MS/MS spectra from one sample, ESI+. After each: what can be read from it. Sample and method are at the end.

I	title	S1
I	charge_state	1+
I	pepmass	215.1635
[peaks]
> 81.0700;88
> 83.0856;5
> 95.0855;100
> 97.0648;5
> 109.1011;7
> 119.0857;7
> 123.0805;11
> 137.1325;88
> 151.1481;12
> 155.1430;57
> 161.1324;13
Likely formula C12H22O3 ([M+H]+, ion C12H23O3+). Observed at 6.4 min.
Peak formulas, by exact mass: m/z 81.0700 C6H9+ | m/z 83.0856 C6H11+ | m/z 95.0855 C7H11+ | m/z 97.0648 C6H9O+ | m/z 109.1011 C8H13+ | m/z 119.0857 C9H11+ (C3H12O3 lost) | m/z 137.1325 C10H17+ (C2H6O3 lost) | m/z 151.1481 C11H19+ (CH2O2 + H2O lost) | m/z 155.1430 C10H19O+ (C2H4O2 lost) | m/z 161.1324 C12H17+ (3 H2O lost)

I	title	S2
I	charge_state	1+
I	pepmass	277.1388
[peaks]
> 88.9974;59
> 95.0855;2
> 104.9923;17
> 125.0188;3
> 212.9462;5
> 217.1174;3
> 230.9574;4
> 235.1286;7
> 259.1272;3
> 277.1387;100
Ranked ion formulas (unconfirmed): C11H21N2O6+ (69% of fragment height). Top candidate: [M+H]+ of C11H20N2O6. If C11H21N2O6+: main product ions: 235.1286 C9H19N2O5+, 217.1174 C9H17N2O4+, 95.0855 C7H11+. Losses from the precursor: C2H2O to 235.1286. Observed at 6.4 min.

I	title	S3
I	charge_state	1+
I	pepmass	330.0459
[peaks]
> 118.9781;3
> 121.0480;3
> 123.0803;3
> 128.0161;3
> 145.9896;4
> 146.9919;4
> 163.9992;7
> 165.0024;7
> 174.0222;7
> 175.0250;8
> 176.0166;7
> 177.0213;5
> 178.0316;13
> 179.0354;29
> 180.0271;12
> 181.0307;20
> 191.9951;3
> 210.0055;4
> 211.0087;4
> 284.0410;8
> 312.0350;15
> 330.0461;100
Losses from the precursor: H2O to 312.0350, CH2O2 to 284.0410. Observed at 6.3 min.

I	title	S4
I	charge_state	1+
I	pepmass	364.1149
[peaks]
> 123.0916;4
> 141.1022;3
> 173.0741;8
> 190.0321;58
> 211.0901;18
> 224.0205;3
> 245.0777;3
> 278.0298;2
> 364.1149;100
Likely formula C17H21N3O2S2 ([M+H]+, ion C17H22N3O2S2+). Observed at 6.7 min.
Peak formulas, by exact mass: m/z 123.0916 C7H11N2+ | m/z 141.1022 C7H13N2O+ | m/z 173.0741 C7H13N2OS+ | m/z 190.0321 C10H8NOS+ | m/z 211.0901 C10H15N2OS+ | m/z 224.0205 C10H10NOS2+ | m/z 245.0777 C10H17N2OS2+ | m/z 278.0298 C13H12NO2S2+ (C4H10N2 lost) | m/z 364.1149 C17H22N3O2S2+ precursor

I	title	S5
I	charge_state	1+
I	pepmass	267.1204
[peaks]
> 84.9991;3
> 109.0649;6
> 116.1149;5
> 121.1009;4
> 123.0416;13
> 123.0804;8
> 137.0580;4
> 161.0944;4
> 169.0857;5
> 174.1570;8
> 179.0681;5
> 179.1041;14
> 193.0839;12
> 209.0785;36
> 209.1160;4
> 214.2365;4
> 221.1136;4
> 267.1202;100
Likely formula C12H20O5 ([M+Na]+, ion C12H20NaO5+). Observed at 6.5 min.
Peak formulas, by exact mass: m/z 109.0649 C7H9O+ | m/z 121.1009 C9H13+ | m/z 123.0416 C5H8NaO2+ | m/z 123.0804 C8H11O+ | m/z 137.0580 C6H10NaO2+ | m/z 161.0944 C9H14NaO+ | m/z 169.0857 C9H13O3+ (C3H7NaO2 lost) | m/z 179.0681 C8H12NaO3+ (C4H8O2 lost) | m/z 179.1041 C9H16NaO2+ (C3H4O3 lost) | m/z 193.0839 C9H14NaO3+ (C3H6O2 lost) | m/z 209.0785 C9H14NaO4+ (C3H6O lost) | m/z 209.1160 C10H18NaO3+ (C2H2O2 lost) | m/z 267.1202 C12H20NaO5+ precursor

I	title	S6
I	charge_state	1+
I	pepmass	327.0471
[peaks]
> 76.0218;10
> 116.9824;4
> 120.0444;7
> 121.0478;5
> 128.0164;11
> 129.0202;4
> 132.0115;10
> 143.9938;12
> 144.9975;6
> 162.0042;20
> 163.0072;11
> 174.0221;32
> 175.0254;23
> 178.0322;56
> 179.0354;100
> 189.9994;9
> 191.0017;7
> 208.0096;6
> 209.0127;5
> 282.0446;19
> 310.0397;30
Tentative composition C13H15N2O4S2+. This scan alone may not settle the call. Observed at 6.3 min.

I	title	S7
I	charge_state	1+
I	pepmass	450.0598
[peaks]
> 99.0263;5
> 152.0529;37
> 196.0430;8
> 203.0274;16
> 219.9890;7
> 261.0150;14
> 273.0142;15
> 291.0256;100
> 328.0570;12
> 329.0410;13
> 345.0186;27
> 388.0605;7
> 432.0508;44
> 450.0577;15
Ranked ion formulas (unconfirmed): C18H16N3O9S+ (100% of fragment height). If C18H16N3O9S+: fragment formulas: 432.0508 C18H14N3O8S+, 388.0605 C17H14N3O6S+, 345.0186 C15H9N2O6S+, 329.0410 C15H9N2O7+, 328.0570 C15H10N3O6+, 291.0256 C12H7N2O7+, 203.0274 C10H7N2OS+, 196.0430 C9H10NO2S+, 152.0529 C8H10NS+, 99.0263 C5H7S+. Losses from the precursor: H2O to 432.0508. Observed at 6.4 min.

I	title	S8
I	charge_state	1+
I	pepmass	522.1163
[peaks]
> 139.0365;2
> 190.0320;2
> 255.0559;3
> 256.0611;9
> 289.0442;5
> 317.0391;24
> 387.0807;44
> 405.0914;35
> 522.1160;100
Likely formula C21H29N3O5S3 ([M+Na]+, ion C21H29N3NaO5S3+). Likely class: Carboxylic acids and derivatives. Observed at 6.8 min.
Peak formulas, by exact mass: m/z 190.0320 C10H8NOS+ | m/z 289.0442 C12H14N2NaOS2+ | m/z 317.0391 C13H14N2NaO2S2+ | m/z 387.0807 C17H20N2NaO3S2+ | m/z 405.0914 C17H22N2NaO4S2+ | m/z 522.1160 C21H29N3NaO5S3+ precursor

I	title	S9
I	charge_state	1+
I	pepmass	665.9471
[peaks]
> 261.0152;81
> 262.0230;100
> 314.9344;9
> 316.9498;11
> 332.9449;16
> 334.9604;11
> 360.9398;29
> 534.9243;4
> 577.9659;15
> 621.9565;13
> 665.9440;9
Likely inorganic or metal-containing ion. Observed at 6.6 min.

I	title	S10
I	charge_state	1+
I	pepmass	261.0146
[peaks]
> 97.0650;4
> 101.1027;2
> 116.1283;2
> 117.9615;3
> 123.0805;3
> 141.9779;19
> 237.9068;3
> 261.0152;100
Tentative composition C12H9N2OS2+. May be an in-source fragment. Observed at 6.7 min.
Peak formulas, by exact mass: m/z 141.9779 C5H4NS2+ | m/z 261.0152 C12H9N2OS2+ precursor

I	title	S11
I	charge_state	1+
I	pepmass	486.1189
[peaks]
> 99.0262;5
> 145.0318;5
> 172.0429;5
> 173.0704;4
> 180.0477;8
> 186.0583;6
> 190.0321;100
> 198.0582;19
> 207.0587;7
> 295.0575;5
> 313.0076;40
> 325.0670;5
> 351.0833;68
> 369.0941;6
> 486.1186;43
Tentative composition C20H28N3O5S3+. Observed at 6.6 min.
Chance of each structure for C20H27N3O5S3 [M+H]+: CSCC(NC(=O)C(C)C(O)C1CSC(C2CSC(c3ccccc3O)=N2)N1)C(=O)O (in silico) 0.09 | CC(C(=O)NC(CCS)C(=O)O)C(O)C1CSC(C2CSC(c3ccccc3O)=N2)N1 (in silico) 0.08 | something else 0.83
Peak formulas, by exact mass: m/z 99.0262 C5H7S+ | m/z 145.0318 C6H9O2S+ | m/z 172.0429 C7H10NO2S+ | m/z 173.0704 C10H9N2O+ | m/z 180.0477 C9H10NOS+ | m/z 186.0583 C8H12NO2S+ | m/z 190.0321 C10H8NOS+ | m/z 198.0582 C9H12NO2S+ | m/z 207.0587 C10H11N2OS+ | m/z 295.0575 C13H15N2O2S2+ | m/z 313.0076 C12H11NO5S2+• | m/z 325.0670 C14H17N2O3S2+ | m/z 351.0833 C16H19N2O3S2+ | m/z 369.0941 C16H21N2O4S2+ | m/z 486.1186 C20H28N3O5S3+ precursor

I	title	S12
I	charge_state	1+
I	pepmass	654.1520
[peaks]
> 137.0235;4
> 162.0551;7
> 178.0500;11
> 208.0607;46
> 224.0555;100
Likely formula C30H27N3O14 ([M+H]+, ion C30H28N3O14+). Observed at 6.7 min.
Peak formulas, by exact mass: m/z 137.0235 C7H5O3+ | m/z 162.0551 C9H8NO2+ | m/z 178.0500 C9H8NO3+ | m/z 208.0607 C10H10NO4+ | m/z 224.0555 C10H10NO5+

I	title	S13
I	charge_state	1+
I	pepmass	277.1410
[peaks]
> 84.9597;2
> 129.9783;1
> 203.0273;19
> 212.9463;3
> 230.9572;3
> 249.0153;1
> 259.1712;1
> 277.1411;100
The ion is C14H22NaO4+. This ion alone may not settle the call. Observed at 6.9 min.

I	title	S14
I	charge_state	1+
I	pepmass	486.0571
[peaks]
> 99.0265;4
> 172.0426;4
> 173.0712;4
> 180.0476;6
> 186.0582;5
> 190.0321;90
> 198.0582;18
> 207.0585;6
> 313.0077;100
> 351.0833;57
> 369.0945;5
Tentative composition C20H21N3NaO4S3+. This ion alone may not settle the call. Observed at 6.6 min.
Peak formulas, by exact mass: m/z 99.0265 C5H7S+ | m/z 172.0426 C7H10NO2S+ | m/z 180.0476 C9H10NOS+ | m/z 186.0582 C8H12NO2S+ | m/z 198.0582 C9H12NO2S+ | m/z 207.0585 C10H11N2OS+ | m/z 313.0077 C13H10N2NaO2S2+

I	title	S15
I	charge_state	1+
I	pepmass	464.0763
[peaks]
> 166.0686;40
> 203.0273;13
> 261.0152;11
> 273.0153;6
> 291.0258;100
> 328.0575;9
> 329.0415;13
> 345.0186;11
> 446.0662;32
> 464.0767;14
Likely formula C20H21N3O4S3 ([M+H]+, ion C20H22N3O4S3+). Observed at 6.6 min.
Chance of each structure for C20H21N3O4S3 [M+H]+: CC(C1=NC(C)(C(=O)O)CS1)C(O)C1CSC(c2csc(-c3ccccc3O)n2)=N1 (in silico) 0.15 | something else 0.85
Peak formulas, by exact mass: m/z 166.0686 C9H12NS+ | m/z 203.0273 C10H7N2OS+ | m/z 261.0152 C12H9N2OS2+ | m/z 273.0153 C13H9N2OS2+ | m/z 291.0258 C13H11N2O2S2+ | m/z 328.0575 C16H14N3OS2+ | m/z 329.0415 C16H13N2O2S2+ | m/z 345.0186 C16H13N2OS3+ | m/z 446.0662 C20H20N3O3S3+ (H2O lost) | m/z 464.0767 C20H22N3O4S3+ precursor

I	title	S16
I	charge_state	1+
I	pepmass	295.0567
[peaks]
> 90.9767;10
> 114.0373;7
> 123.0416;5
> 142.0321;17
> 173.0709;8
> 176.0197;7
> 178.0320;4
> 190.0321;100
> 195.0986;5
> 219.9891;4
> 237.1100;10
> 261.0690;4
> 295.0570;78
Likely formula C13H14N2O2S2 ([M+H]+, ion C13H15N2O2S2+). This scan alone may not settle the call. Observed at 6.8 min.
Peak formulas, by exact mass: m/z 114.0373 C5H8NS+ | m/z 142.0321 C6H8NOS+ | m/z 173.0709 C10H9N2O+ | m/z 176.0197 C6H10NOS2+ | m/z 178.0320 C9H8NOS+ | m/z 190.0321 C10H8NOS+ | m/z 219.9891 C10H6NOS2+ (C3H9NO lost) | m/z 261.0690 C13H13N2O2S+ (H2S lost) | m/z 295.0570 C13H15N2O2S2+ precursor

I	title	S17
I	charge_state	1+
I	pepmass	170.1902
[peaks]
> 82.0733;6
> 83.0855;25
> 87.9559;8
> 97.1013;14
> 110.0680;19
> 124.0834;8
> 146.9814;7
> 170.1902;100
The ion is C11H24N+. Observed at 6.3 min.

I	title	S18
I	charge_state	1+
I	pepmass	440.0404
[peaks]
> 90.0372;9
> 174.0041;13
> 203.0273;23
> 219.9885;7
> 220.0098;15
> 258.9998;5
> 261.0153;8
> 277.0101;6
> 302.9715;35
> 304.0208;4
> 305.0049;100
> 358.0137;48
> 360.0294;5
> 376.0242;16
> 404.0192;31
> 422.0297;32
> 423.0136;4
Tentative composition C17H18N3O5S3+. Observed at 6.9 min.
Peak formulas, by exact mass: m/z 90.0372 C3H8NS+ | m/z 174.0041 C6H8NOS2+ | m/z 203.0273 C10H7N2OS+ | m/z 219.9885 C10H6NOS2+ | m/z 220.0098 C7H10NO3S2+ | m/z 258.9998 C12H7N2OS2+ | m/z 261.0153 C12H9N2OS2+ | m/z 277.0101 C12H9N2O2S2+ | m/z 302.9715 C13H7N2OS3+ | m/z 304.0208 C13H10N3O2S2+ | m/z 305.0049 C13H9N2O3S2+ | m/z 358.0137 C16H12N3OS3+ (CH6O4 lost) | m/z 360.0294 C16H14N3OS3+ (CH4O4 lost) | m/z 376.0242 C16H14N3O2S3+ (CH2O2 + H2O lost) | m/z 404.0192 C17H14N3O3S3+ (2 H2O lost) | m/z 422.0297 C17H16N3O4S3+ (H2O lost) | m/z 423.0136 C17H15N2O5S3+ (NH3 lost)

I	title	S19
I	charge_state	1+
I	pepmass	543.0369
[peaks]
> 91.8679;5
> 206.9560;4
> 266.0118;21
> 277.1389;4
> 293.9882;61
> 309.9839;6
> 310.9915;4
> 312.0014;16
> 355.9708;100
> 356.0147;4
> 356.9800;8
Likely inorganic or metal-containing ion. Observed at 6.4 min.

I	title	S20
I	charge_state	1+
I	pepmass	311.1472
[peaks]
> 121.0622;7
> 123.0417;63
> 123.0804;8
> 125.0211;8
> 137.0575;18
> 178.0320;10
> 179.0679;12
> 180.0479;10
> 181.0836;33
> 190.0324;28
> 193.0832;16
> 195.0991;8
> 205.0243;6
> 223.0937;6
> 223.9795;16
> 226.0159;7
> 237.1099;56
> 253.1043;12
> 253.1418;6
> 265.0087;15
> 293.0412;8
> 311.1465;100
Tentative composition C14H24NaO6+. Observed at 6.5 min.
Peak formulas, by exact mass: m/z 121.0622 C6H10NaO+ | m/z 123.0417 C5H8NaO2+ | m/z 123.0804 C8H11O+ | m/z 125.0211 C4H6NaO3+ | m/z 137.0575 C6H10NaO2+ | m/z 179.0679 C8H12NaO3+ | m/z 181.0836 C8H14NaO3+ | m/z 193.0832 C9H14NaO3+ | m/z 195.0991 C9H16NaO3+ | m/z 223.0937 C10H16NaO4+ (C4H8O2 lost) | m/z 237.1099 C11H18NaO4+ (C3H6O2 lost) | m/z 253.1043 C11H18NaO5+ (C3H6O lost) | m/z 253.1418 C12H22NaO4+ (C2H2O2 lost) | m/z 311.1465 C14H24NaO6+ precursor

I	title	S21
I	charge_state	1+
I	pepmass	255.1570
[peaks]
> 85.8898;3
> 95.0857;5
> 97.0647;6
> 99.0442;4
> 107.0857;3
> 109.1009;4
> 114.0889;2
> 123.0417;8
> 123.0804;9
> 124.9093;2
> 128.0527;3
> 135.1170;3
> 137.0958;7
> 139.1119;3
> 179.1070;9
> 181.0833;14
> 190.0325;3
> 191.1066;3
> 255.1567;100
Likely formula C12H24O4 ([M+Na]+, ion C12H24NaO4+). This ion alone may not settle the call. Observed at 6.4 min.
Peak formulas, by exact mass: m/z 95.0857 C7H11+ | m/z 97.0647 C6H9O+ | m/z 99.0442 C5H7O2+ | m/z 107.0857 C8H11+ | m/z 109.1009 C8H13+ | m/z 123.0417 C5H8NaO2+ | m/z 123.0804 C8H11O+ | m/z 135.1170 C10H15+ | m/z 137.0958 C9H13O+ | m/z 139.1119 C9H15O+ | m/z 181.0833 C8H14NaO3+ (C4H10O lost) | m/z 255.1567 C12H24NaO4+ precursor

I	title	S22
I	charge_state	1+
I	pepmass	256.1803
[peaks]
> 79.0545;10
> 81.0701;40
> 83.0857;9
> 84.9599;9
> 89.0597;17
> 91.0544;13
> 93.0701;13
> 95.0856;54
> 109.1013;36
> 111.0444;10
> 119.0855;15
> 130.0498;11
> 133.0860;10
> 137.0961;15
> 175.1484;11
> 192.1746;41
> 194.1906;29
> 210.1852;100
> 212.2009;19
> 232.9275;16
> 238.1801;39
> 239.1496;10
By mass alone: 119.0855 C9H11+, 109.1013 C8H13+, 95.0856 C7H11+, 93.0701 C7H9+, 91.0544 C7H7+, 83.0857 C6H11+, 81.0701 C6H9+, 79.0545 C6H7+. Observed at 6.3 min.

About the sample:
Organism: Escherichia coli
Instrument: Q Exactive
Preparation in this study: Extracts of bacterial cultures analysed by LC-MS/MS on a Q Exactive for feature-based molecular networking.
Run details: strain: Nissle
Project: LC-MS viewer Example Data E. coli Nissel
